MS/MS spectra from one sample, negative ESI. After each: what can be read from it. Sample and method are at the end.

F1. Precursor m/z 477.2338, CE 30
strong (>30%): 59.0139 [C2H3O2-] 97.0657 [C6H9O-]
medium (5-30%): 74.0777 107.1444 280.8968 455.8189
Call: Best ion formula, uncertain: C22H37O11-. Confidence 0.70. The spectrum may be mixed. RT = 1084 s

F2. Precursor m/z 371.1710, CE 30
strong (>30%): 59.0139 [C2H3O2-] 71.4455 79.1348
Call: The ion is C18H27O8-. A better scan would help confirm this. Confidence 0.95. The spectrum may be mixed. RT = 1084 s

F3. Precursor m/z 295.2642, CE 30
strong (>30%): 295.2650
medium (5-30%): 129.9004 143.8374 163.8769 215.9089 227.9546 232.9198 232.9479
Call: Best ion formula, uncertain: C19H35O2-. Possibly formed in the source. The spectrum may be mixed. RT = 1085 s

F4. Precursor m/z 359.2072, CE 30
strong (>30%): 59.0139 [C2H3O2-]
medium (5-30%): 87.0090 [C3H3O3-] 122.6329 205.6066 248.8159
Call: The ion is C18H31O7-. Confidence 0.90. The spectrum may be mixed. RT = 1085 s

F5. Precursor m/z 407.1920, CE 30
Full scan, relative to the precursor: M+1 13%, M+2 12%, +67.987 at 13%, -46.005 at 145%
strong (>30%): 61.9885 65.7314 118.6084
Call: Best ion formula, uncertain: C18H31O10-. This ion alone may not settle the call. Some main peaks are unassigned, so the spectrum may be mixed. RT = 1085 s

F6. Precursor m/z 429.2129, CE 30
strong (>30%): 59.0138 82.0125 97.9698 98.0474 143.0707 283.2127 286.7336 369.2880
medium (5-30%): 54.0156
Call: Best ion formula, uncertain: C21H33O9-. A better scan would help confirm this. Some main peaks are unassigned, so the spectrum may be mixed. The spectrum may be mixed. RT = 1085 s

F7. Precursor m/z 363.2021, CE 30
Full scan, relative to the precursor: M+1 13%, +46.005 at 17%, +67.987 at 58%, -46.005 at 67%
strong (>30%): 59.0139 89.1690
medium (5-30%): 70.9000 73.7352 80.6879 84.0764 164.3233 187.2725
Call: Best ion formula, uncertain: C17H31O8-. Some main peaks are unassigned, so the spectrum may be mixed. RT = 1085 s

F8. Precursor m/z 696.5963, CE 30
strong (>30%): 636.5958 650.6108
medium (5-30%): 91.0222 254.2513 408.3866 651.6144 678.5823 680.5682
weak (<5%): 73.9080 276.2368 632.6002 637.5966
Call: Likely inorganic or metal-containing ion. Confidence 0.80. The spectrum may be mixed. RT = 1085 s

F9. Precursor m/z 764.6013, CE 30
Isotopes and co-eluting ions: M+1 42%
strong (>30%): 112.9855 [C2F3O2-]
Call: Likely the lipid Cer 41:1;O3 (C41H81NO4, [M+CF3COO]-). This ion alone may not settle the call. Confidence 0.87. RT = 1086 s

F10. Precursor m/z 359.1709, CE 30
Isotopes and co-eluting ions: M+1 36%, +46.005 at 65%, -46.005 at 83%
strong (>30%): 59.0139 [C2H3O2-]
medium (5-30%): 55.1510 64.7735 87.0090 [C3H3O3-] 89.1841 103.0643 154.3383 214.4477 279.3885
Call: Best ion formula, uncertain: C17H27O8-. Confidence 0.87. RT = 1086 s

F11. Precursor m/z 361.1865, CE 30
strong (>30%): 59.0139 [C2H3O2-]
medium (5-30%): 57.0346 [C3H5O-] 75.9334 194.4498
Call: The ion is C17H29O8-. Confidence 0.97. The spectrum may be mixed. RT = 1086 s

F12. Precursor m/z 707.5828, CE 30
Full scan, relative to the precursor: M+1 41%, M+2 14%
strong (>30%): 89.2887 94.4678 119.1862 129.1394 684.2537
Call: Best ion formula, uncertain: C43H79O7-. A better scan would help confirm this. Some main peaks are unassigned, so the spectrum may be mixed. RT = 1086 s

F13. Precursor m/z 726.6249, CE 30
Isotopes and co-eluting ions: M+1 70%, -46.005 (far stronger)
strong (>30%): 221.7933 253.2192 279.2335 [C18H31O2-] 382.3683 [C24H48NO2-] 424.3813 650.6102 [C41H80NO4- loss of C2H4O3]
Call: Best ion formula, uncertain: C43H84NO7-. Confidence 0.62. RT = 1086 s

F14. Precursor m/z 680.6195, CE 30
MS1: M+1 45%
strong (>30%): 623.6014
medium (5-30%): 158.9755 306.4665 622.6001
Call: Best ion formula, uncertain: C42H82NO5-. RT = 1086 s

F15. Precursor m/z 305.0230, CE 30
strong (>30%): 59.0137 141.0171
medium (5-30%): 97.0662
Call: Likely salt cluster ion: C8H12O8Na3-. A better scan would help confirm this. Confidence 0.95. The spectrum may be mixed. RT = 1086 s

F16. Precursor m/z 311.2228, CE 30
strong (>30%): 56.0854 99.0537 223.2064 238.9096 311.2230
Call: The ion is C18H31O4-. A better scan would help confirm this. The spectrum may be mixed. RT = 1086 s

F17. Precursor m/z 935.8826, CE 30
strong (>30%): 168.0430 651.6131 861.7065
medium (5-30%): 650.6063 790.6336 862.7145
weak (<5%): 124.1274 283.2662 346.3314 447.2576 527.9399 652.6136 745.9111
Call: Best ion formula, uncertain: C59H116NO6-. The selected precursor is its M+1 isotope peak. The spectrum may be mixed. RT = 1087 s

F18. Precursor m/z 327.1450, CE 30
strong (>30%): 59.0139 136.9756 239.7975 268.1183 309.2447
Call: Best ion formula, uncertain: C16H23O7-. A better scan would help confirm this. The spectrum may be mixed. RT = 1087 s

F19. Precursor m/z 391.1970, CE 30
strong (>30%): 59.0138 [C2H3O2-]
medium (5-30%): 69.7827 87.0084 [C3H3O3-] 90.2837 149.7741 225.5314 238.0542
Call: Best ion formula, uncertain: C18H31O9-. Confidence 0.85. The spectrum may be mixed. RT = 1087 s

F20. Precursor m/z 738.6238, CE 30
strong (>30%): 87.0089 [C3H3O3-] 88.0039 [C2H2NO3-] 89.0247 [C3H5O3-] 301.2191 680.6567
medium (5-30%): 152.9960 380.7351 405.1462 535.3867 579.9599
Call: Best ion formula, uncertain: C44H84NO7-. This ion alone may not settle the call. Confidence 0.70. RT = 1088 s

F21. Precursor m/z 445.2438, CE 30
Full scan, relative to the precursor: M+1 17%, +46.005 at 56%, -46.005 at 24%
strong (>30%): 59.0139 [C2H3O2-]
medium (5-30%): 97.0657 [C6H9O-] 123.0906 419.9186
Call: Best ion formula, uncertain: C22H37O9-. Confidence 0.64. RT = 1088 s

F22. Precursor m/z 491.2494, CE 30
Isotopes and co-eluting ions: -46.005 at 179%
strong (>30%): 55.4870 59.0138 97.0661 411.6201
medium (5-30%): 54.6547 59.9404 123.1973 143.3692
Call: The ion is C23H39O11-. This ion alone may not settle the call. Some main peaks are unassigned, so the spectrum may be mixed. RT = 1088 s

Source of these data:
Source: Caenorhabditis elegans
MS platform: Thermo Orbitrap ID-X Tribrid
Method: negative mode lipidomics, C18
Genotype: wild type
Time: day 1 adult
Medium: NGM plates with OP50, 51 mM NaCl
Material: whole worms (day 1 adults)
Sample: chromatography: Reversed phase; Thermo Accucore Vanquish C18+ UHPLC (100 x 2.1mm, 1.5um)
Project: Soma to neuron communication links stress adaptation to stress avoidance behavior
